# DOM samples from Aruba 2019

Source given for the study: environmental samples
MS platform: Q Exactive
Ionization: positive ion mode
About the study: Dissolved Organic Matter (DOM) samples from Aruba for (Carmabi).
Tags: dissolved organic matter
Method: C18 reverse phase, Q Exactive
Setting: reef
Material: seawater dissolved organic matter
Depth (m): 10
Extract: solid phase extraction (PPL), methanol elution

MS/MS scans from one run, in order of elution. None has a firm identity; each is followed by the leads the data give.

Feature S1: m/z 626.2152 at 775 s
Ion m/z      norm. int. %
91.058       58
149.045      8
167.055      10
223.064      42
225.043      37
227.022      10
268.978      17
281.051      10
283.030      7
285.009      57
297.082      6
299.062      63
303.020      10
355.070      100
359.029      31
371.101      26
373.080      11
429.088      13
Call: Reads as siloxane background ion. Confidence 0.95.

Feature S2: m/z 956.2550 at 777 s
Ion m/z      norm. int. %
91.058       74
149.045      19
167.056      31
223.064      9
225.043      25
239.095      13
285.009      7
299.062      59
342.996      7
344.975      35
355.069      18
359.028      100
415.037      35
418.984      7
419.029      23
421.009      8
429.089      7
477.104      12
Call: Reads as siloxane background ion. Confidence 0.95.

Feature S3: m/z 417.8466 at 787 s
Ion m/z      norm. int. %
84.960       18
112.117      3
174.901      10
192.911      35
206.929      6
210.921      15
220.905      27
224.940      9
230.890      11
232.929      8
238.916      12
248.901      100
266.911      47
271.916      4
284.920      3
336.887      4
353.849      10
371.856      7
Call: Reads as inorganic or metal-containing ion. Confidence 0.80.
